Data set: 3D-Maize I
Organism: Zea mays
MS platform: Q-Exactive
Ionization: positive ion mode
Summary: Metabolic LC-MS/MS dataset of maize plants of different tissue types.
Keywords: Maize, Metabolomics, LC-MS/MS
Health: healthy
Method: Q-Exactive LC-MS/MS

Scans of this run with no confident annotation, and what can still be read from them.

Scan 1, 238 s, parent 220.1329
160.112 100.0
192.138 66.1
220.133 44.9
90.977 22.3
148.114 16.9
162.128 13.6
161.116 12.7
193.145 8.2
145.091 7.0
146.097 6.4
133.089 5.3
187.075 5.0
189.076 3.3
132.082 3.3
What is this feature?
Ion formula probably C13H18NO2+. Another ion of the same compound would help confirm this. (p = 0.73).
Peaks: 160.112 C11H14N+ (loss of C2H4O2) | 162.128 C11H16N+ (loss of C2H2O2) | 192.138 C12H18NO+ (loss of CO) | 220.133 precursor

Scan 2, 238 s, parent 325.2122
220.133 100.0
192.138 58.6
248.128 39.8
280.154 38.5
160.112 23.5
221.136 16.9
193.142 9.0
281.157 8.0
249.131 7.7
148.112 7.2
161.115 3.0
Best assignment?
C17H29N2O4+; most likely C17H25NO4 as [M+NH4]+. No structure assigned. (p = 0.72).
Peaks: 148.112 C10H14N+ | 160.112 C11H14N+ | 192.138 C12H18NO+ | 220.133 C13H18NO2+ | 248.128 C14H18NO3+ (loss of C3H11NO) | 280.154 C15H22NO4+ (loss of C2H7N)
Ranked candidates for C17H25NO4 [M+NH4]+: COCC(=O)N(c1c(C)cccc1C)C(C)C(=O)OC(C)C 0.34 | none of these 0.66

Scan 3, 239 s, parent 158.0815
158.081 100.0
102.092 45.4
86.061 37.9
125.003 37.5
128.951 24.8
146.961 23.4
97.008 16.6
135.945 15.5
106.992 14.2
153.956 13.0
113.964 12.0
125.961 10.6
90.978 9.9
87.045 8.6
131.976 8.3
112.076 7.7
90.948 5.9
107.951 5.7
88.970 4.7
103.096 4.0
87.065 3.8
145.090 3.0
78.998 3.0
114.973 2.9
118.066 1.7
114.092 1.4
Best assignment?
Ion formula probably C7H12NO3+. Another ion of the same compound would help confirm this.

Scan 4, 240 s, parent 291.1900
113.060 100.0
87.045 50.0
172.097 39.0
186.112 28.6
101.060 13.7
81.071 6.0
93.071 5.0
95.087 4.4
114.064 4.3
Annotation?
Low-mass fragments fit 113.060 C6H9O2+, 101.060 C5H9O2+, 87.045 C4H7O2+. Formula: undetermined. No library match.

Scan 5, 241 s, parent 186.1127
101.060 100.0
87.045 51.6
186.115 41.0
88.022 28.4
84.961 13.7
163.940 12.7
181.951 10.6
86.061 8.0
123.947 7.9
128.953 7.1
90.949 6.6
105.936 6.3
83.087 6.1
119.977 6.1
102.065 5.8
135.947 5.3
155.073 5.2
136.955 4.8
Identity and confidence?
Ion formula probably C9H16NO3+. (p = 0.78).
Peaks: 87.045 C4H7O2+ (loss of C5H9NO) | 101.060 C5H9O2+ (loss of C4H7NO) | 186.115 precursor

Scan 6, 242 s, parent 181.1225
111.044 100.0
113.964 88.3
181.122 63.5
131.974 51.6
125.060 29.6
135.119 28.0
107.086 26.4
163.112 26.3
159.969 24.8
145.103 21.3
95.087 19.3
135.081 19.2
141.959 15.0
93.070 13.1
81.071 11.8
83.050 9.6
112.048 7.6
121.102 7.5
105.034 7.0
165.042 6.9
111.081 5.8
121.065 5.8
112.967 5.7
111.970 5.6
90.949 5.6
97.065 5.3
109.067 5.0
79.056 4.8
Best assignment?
C11H17O2+; most likely C11H16O2 as [M+H]+. No structure assigned.

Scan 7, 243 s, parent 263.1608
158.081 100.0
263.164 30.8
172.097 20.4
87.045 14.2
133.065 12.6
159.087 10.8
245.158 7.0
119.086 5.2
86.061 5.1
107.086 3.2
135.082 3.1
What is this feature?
Ion formula probably C11H23N2O5+. This scan alone may not settle the call. (p = 0.75).
Peaks: 86.061 C4H8NO+ | 87.045 C4H7O2+ | 119.086 C9H11+ | 133.065 C9H9O+ | 158.081 C7H12NO3+ | 172.097 C8H14NO3+ (loss of C3H9NO2) | 263.164 precursor

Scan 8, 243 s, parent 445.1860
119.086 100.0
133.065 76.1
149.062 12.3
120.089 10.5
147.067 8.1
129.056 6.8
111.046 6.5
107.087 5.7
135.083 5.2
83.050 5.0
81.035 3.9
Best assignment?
Ion formula probably C24H29O8+. Another ion of the same compound would help confirm this. (p = 0.59).
Peaks: 119.086 C9H11+ | 133.065 C9H9O+

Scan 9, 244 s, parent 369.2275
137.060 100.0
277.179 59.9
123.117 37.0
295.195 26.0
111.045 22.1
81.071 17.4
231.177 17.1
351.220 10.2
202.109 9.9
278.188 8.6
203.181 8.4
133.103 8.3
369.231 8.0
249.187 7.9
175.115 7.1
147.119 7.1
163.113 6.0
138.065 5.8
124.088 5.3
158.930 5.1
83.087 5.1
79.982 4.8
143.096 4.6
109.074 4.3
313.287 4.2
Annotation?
Candidate ion formulas, none certain: C20H33O6+, score 0.69; C21H29N4O2+, score 0.08. Under C20H33O6+: peaks explained: 277.179 C17H25O3+, 163.113 C11H15O+, 137.060 C8H9O2+, 123.117 C9H15+, 111.045 C6H7O2+. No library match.

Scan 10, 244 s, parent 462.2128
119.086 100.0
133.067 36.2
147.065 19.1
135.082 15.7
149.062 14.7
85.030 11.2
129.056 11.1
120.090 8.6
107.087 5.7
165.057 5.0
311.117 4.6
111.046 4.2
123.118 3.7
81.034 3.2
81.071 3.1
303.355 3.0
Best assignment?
C24H32NO8+; most likely C24H28O8 as [M+NH4]+. No structure assigned. This scan alone may not settle the call. (p = 0.86).
Peaks: 119.086 C9H11+ | 147.065 C6H11O4+

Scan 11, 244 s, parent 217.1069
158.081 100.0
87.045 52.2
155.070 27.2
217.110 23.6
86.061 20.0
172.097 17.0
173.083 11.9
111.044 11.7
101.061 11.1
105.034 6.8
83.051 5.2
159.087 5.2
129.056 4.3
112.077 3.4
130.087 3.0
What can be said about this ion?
Ion formula probably C9H14N4NaO+. This spectrum alone may not be enough to confirm it.

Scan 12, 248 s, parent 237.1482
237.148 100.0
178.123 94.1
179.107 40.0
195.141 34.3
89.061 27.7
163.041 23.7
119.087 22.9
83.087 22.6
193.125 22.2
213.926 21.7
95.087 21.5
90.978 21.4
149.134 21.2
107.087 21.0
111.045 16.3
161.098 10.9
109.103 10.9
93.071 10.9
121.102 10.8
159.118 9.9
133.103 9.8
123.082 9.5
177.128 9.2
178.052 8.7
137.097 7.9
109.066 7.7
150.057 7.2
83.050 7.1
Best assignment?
The ion is C14H21O3+. This scan alone may not settle the call.

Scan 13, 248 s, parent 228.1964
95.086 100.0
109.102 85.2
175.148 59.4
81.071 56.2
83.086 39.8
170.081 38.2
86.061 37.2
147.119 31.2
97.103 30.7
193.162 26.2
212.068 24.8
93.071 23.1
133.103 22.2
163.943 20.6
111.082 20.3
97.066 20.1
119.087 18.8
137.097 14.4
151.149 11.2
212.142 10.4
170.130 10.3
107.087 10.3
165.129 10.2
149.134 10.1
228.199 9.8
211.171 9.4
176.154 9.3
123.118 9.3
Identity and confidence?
Likely 1-(heptan-2-ylamino)cyclopentane-1-carboxylic acid, CCCCCC(C)NC1(C(=O)O)CCCC1 (C13H25NO2, [M+H]+). This scan alone may not settle the call. (p = 0.77).
Peaks: 81.071 C6H9+ | 83.086 C6H11+ | 86.061 C4H8NO+ | 95.086 C7H11+ | 107.087 C8H11+ | 109.102 C8H13+ | 151.149 C11H19+ (loss of C2H7NO2) | 175.148 C13H19+ (loss of 2 H2O + NH3) | 228.199 precursor
Ranked candidates for C13H25NO2 [M+H]+: 1-(heptan-2-ylamino)cyclopentane-1-carboxylic acid, CCCCCC(C)NC1(C(=O)O)CCCC1 0.77 | none of these 0.23

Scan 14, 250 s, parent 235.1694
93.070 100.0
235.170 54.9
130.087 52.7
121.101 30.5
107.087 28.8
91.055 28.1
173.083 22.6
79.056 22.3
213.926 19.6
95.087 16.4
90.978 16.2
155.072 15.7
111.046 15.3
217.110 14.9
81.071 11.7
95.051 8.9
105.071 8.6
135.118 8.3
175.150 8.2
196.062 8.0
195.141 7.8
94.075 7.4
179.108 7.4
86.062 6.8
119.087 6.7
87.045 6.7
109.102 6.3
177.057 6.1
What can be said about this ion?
The ion is C15H23O2+.

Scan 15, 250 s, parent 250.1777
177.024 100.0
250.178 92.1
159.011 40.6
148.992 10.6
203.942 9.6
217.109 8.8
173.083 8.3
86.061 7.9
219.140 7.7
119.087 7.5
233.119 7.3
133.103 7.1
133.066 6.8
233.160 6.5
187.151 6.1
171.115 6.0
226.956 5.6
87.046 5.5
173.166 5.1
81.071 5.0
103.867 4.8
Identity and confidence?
The ion is C13H25NNaO2+. Another ion of the same compound would help confirm this.

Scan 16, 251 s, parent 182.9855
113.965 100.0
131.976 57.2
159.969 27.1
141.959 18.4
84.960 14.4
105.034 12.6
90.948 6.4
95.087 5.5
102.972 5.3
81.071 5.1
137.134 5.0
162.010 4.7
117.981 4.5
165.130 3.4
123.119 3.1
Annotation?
Likely inorganic or metal-containing ion. (p = 0.80)

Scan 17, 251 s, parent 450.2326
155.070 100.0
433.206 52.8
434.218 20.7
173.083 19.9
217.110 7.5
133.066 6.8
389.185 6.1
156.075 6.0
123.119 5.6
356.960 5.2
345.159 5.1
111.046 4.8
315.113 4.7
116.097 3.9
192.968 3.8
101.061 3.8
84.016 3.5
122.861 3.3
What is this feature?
Likely 1,4,7,14,17,20-hexaoxacyclohexacosane-8,13,21,26-tetrone, O=C1CCCCC(=O)OCCOCCOC(=O)CCCCC(=O)OCCOCCO1 (C20H32O10, [M+NH4]+). Class: Carboxylic acids and derivatives. (p = 0.72).
Peaks: 133.066 C9H9O+ | 155.070 C8H11O3+ | 173.083 C11H11NO+• | 433.206 C20H33O10+ (loss of NH3)
Ranked candidates for C20H32O10 [M+NH4]+: 1,4,7,14,17,20-hexaoxacyclohexacosane-8,13,21,26-tetrone, O=C1CCCCC(=O)OCCOCCOC(=O)CCCCC(=O)OCCOCCO1 0.72 | none of these 0.28

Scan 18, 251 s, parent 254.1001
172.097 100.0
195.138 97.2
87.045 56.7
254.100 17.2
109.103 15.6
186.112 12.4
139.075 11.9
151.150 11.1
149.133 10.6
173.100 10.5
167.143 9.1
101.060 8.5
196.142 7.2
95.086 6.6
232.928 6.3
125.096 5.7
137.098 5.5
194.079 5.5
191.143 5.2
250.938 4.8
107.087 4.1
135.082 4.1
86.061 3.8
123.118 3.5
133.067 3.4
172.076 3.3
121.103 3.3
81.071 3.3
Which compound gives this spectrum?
C10H17NNaO5+; most likely C10H17NO5 as [M+Na]+. No structure assigned. (p = 0.75).
Peaks: 87.045 C4H7O2+ | 95.086 C7H11+ | 101.060 C5H9O2+ | 125.096 C8H13O+ | 139.075 C8H11O2+ | 172.097 C8H14NO3+ (loss of C2H3NaO2) | 186.112 C9H16NO3+ (loss of CHNaO2) | 194.079 C8H13NNaO3+ (loss of C2H4O2) | 254.100 precursor
Ranked candidates for C10H17NO5 [M+Na]+: 2-[acetyl(2-acetyloxyethyl)amino]ethyl acetate, CC(=O)OCCN(CCOC(C)=O)C(C)=O 0.38 | none of these 0.62

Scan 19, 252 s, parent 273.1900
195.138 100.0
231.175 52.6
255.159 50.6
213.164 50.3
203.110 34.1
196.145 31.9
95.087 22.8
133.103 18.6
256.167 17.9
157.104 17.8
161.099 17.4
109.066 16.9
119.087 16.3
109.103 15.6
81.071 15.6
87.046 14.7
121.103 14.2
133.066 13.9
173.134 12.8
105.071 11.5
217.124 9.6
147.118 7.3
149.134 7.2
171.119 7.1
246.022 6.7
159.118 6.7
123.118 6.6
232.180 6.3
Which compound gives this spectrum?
Formula: undetermined. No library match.
